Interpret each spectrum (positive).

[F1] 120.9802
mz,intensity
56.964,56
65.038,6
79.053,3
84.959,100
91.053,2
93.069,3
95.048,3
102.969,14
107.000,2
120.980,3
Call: Probably not a sample metabolite as such: calcium adduct ion, CaCH5O4+. Observed at 18.6 min.

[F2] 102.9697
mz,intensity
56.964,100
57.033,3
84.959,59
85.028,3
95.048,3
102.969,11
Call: Probably not a sample metabolite as such: calcium adduct ion, CaCH3O3+. Observed at 18.6 min.

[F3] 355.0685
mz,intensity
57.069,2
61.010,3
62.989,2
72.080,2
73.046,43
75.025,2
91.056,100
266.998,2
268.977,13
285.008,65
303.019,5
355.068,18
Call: Likely siloxane background ion. Observed at 18.6 min.

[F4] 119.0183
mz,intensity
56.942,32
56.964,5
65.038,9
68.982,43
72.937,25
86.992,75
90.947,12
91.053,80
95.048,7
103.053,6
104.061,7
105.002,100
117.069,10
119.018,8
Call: Probably not a sample metabolite as such: magnesium adduct ion, MgC2H7O4+. Observed at 18.6 min.

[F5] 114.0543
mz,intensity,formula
55.017,18,C3H3O+
55.054,12,C4H7+
63.942,11,
68.049,100,C4H6N+
69.069,15,
70.065,27,C4H8N+
71.032,17,
72.044,17,C3H6NO+
79.053,13,
86.059,26,C4H8NO+
86.071,24,
96.080,11,
97.011,17,
114.054,96,precursor
Call: Ion C5H8NO2+, likely [M+H]+ of C5H7NO2; structure open. Observed at 18.6 min.

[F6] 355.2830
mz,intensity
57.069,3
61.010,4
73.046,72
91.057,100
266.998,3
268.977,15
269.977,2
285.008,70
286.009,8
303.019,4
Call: Likely siloxane background ion. Observed at 18.6 min.

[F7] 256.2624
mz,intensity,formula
55.054,4,C4H7+
57.069,20,C4H9+
69.069,5,C5H9+
71.085,7,C5H11+
74.059,7,C3H8NO+
83.085,4,C6H11+
84.959,9,
85.100,4,C6H13+
88.075,24,C4H10NO+
102.090,13,C5H12NO+
116.106,3,C6H14NO+
169.932,3,
200.918,6,
256.262,100,precursor
Call: [M+H]+ of C16H33NO; probably Palmitamide, CCCCCCCCCCCCCCCC(N)=O or a near isomer. Likely class: Fatty Acyls. Observed at 18.6 min.
Structure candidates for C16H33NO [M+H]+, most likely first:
Palmitamide, CCCCCCCCCCCCCCCC(N)=O 0.33
something else 0.67

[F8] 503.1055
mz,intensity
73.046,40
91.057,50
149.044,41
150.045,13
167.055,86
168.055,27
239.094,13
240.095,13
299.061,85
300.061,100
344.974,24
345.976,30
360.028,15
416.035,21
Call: Likely siloxane background ion. Observed at 18.6 min.

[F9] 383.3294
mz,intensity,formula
57.069,50,C4H9+
71.085,19,C5H11+
81.069,100,C6H9+
83.085,24,C6H11+
95.085,30,C7H11+
175.110,21,C12H15O+
201.010,18,
248.245,33,
297.753,18,
Call: Ion C27H43O+, likely [M+H]+ of C27H42O; structure open. Observed at 18.6 min.
Structure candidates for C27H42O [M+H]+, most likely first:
3,5-cholestadien-7-one, CC(C)CCCC(C)C1CCC2C3C(=O)C=C4C=CCCC4(C)C3CCC12C 0.39
CCCCCC1CCC(C2CCC(c3ccc(C(=O)C(C)C)cc3)CC2)CC1 0.03
something else 0.58

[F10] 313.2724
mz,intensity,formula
55.054,12,C4H7+
57.033,33,C3H5O+
57.069,100,C4H9+
58.073,24,
69.069,12,C5H9+
71.085,59,C5H11+
72.088,19,
81.069,14,C6H9+
83.085,14,C6H11+
85.100,27,C6H13+
86.104,13,
95.085,23,C7H11+
96.088,13,
109.100,10,C8H13+
Call: Tentatively the lipid MG 16:0 (C19H38O4, [M+H-H2O]+). Observed at 18.6 min.

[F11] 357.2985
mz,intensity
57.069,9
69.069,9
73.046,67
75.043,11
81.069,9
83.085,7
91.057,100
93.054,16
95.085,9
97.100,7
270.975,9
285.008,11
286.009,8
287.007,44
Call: Tentative composition C21H41O4+. Much of the strong signal is not assigned to this ion. Observed at 18.6 min.

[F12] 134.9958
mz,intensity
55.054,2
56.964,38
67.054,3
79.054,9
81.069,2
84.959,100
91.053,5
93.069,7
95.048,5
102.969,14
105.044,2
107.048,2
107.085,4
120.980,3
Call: Probably not a sample metabolite as such: calcium adduct ion, CaC2H7O4+. Observed at 18.6 min.

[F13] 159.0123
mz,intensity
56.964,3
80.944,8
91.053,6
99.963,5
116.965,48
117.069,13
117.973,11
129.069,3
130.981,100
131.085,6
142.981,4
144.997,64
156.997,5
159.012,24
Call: Likely inorganic or metal-containing ion. This scan alone may not settle the call. Observed at 18.6 min.

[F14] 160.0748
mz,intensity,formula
72.080,10,
114.090,14,
115.053,10,C9H7+
116.965,9,
117.056,28,C8H7N+•
117.965,10,
118.064,100,C8H8N+
130.064,32,C9H8N+
130.981,13,
131.072,13,C9H9N+•
131.981,29,
132.080,44,C9H10N+
145.997,18,
160.075,31,precursor
Call: [M+H]+ of C10H9NO; best candidate, uncertain: Indole-3-acetaldehyde, O=CCc1c[nH]c2ccccc12. Likely class: Indoles and derivatives. Observed at 18.6 min.
Structure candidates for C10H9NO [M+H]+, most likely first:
Indole-3-acetaldehyde, O=CCc1c[nH]c2ccccc12 0.53
something else 0.47

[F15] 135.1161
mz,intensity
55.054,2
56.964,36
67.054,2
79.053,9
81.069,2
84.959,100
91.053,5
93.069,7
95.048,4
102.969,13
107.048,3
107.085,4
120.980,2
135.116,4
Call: Tentative composition C10H15+. Another ion of the same compound would help confirm this. Much of the strong signal is not assigned to this ion. Observed at 18.6 min.

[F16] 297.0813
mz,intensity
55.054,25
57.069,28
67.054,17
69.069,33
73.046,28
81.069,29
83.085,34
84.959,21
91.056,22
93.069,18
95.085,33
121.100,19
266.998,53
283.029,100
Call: By mass alone: 95.085 C7H11+, 93.069 C7H9+, 83.085 C6H11+, 81.069 C6H9+, 69.069 C5H9+, 67.054 C5H7+, 57.069 C4H9+, 55.054 C4H7+. No confident formula. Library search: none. Observed at 18.5 min.

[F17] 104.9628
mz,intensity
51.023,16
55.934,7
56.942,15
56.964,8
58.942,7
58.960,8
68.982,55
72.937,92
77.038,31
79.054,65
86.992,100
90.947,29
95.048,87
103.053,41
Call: Losses from the precursor: CH4O to 72.937. No confident formula. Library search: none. Observed at 18.6 min.

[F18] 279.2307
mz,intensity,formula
55.054,17,C4H7+
57.069,20,C4H9+
67.054,99,C5H7+
69.069,17,C5H9+
79.054,22,C6H7+
81.069,100,C6H9+
93.069,20,C7H9+
95.085,82,C7H11+
107.085,12,C8H11+
109.100,42,C8H13+
123.116,16,C9H15+
135.116,12,C10H15+
149.022,77,
279.230,15,precursor
Call: Tentatively the lipid FA 18:2;O (C18H32O3, [M+H-H2O]+). Observed at 18.6 min.

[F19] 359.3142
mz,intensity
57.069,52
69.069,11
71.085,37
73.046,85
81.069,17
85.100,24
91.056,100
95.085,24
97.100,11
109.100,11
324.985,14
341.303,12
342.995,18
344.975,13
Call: Composition C21H43O4+; not identified further. Observed at 18.6 min.

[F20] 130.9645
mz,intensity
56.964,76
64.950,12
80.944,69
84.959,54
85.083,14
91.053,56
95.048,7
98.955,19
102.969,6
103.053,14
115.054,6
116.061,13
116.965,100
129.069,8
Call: Losses from the precursor: CH2O2 to 84.959, C2H2O3 to 56.964. No confident formula. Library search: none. Observed at 18.6 min.

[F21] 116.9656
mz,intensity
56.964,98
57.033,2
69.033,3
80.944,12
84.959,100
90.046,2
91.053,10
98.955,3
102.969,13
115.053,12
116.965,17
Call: Likely inorganic or metal-containing ion. Observed at 18.6 min.

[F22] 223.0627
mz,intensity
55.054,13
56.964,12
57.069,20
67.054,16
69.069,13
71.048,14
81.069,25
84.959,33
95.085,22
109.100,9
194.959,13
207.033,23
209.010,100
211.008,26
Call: By mass alone: 95.085 C7H11+, 81.069 C6H9+, 71.048 C4H7O+, 69.069 C5H9+, 67.054 C5H7+, 57.069 C4H9+, 55.054 C4H7+. No confident formula. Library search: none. Observed at 18.6 min.

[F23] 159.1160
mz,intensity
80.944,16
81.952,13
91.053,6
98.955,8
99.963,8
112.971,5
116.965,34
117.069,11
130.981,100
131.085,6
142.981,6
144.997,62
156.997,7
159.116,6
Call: Composition C12H15+; not identified further. Possibly formed in the source. Much of the strong signal is not assigned to this ion. Observed at 18.5 min.

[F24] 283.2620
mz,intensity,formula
55.054,52,C4H7+
57.069,86,C4H9+
67.054,27,C5H7+
69.069,81,C5H9+
71.085,48,C5H11+
81.069,38,C6H9+
83.085,63,C6H11+
93.069,29,C7H9+
95.085,39,C7H11+
97.100,39,C7H13+
121.100,26,C9H13+
135.116,24,C10H15+
268.977,100,
283.262,26,precursor
Call: Composition C18H35O2+; not identified further. Likely class: Fatty Acyls. Observed at 18.5 min.

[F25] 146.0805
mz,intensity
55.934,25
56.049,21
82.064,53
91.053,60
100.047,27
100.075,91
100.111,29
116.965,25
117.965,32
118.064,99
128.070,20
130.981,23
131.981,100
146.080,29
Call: Composition C6H12NO3+; not identified further. This scan alone may not settle the call. Much of the strong signal is not assigned to this ion. Observed at 18.6 min.

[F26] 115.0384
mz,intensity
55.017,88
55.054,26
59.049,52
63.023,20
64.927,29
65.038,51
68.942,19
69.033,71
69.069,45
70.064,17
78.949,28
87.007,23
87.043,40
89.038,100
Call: Losses from the precursor: CO to 87.043, C2H4 to 87.007, CH2O2 to 69.033, C2H4O2 to 55.017. By mass alone: 87.043 C4H7O2+, 87.007 C3H3O3+, 69.033 C4H5O+, 65.038 C5H5+, 63.023 C5H3+, 59.049 C3H7O+, 55.054 C4H7+, 55.017 C3H3O+. No confident formula. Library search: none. Observed at 18.6 min.

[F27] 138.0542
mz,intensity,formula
65.038,30,C5H5+
67.054,24,C5H7+
71.951,15,
80.049,25,C5H6N+
82.064,27,C5H8N+
92.049,25,C6H6N+
94.028,60,C5H4NO+
96.044,25,C5H6NO+
101.949,54,
110.059,72,C6H8NO+
110.070,14,
119.960,27,
120.044,28,C7H6NO+
138.054,100,precursor
Call: Tentatively 1-(2-hydroxyethyl)pyrrole-2-carboxylic acid, O=C(O)c1cccn1CCO or a related isomer (C7H9NO3, [M+H-H2O]+). Observed at 18.6 min.
Structure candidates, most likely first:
1-(2-hydroxyethyl)pyrrole-2-carboxylic acid, O=C(O)c1cccn1CCO as [M+H-H2O]+ 0.24
4,5-dihydro-1H-pyrano[3,4-b]pyrrol-7-one, O=C1OCCc2cc[nH]c21 as [M+H]+ 0.03
something else 0.73

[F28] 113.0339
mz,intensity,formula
56.964,5,
57.033,3,
62.929,9,
67.054,10,
68.013,7,C3H2NO+
70.028,100,C3H4NO+
71.049,3,
80.944,8,
95.012,3,
95.023,8,C4H3N2O+
96.007,62,C4H2NO2+
97.007,9,
99.002,5,
113.034,74,precursor
Call: [M+H]+ of C4H4N2O2; probably Uracil, O=c1cc[nH]c(=O)[nH]1 or a near isomer. Likely class: Diazines. Observed at 18.5 min.
Structure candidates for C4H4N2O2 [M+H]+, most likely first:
Uracil, O=c1cc[nH]c(=O)[nH]1 0.41
something else 0.59

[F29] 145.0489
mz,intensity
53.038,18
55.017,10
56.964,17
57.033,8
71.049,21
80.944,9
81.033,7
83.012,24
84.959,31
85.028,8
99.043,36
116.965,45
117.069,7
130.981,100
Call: Tentative composition C6H9O4+. Possibly formed in the source. Much of the strong signal is not assigned to this ion. Observed at 18.6 min.

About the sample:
Organism: Homo sapiens
Instrument: Orbitrap Fusion Lumos
Preparation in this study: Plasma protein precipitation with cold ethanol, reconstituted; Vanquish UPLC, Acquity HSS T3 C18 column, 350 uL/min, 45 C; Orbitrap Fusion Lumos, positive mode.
Material: plasma (NIST RM 8231 suite)
Group: suite 2 material B
Extract: cold ethanol protein precipitation
Method: C18 HSS T3, positive mode
Title: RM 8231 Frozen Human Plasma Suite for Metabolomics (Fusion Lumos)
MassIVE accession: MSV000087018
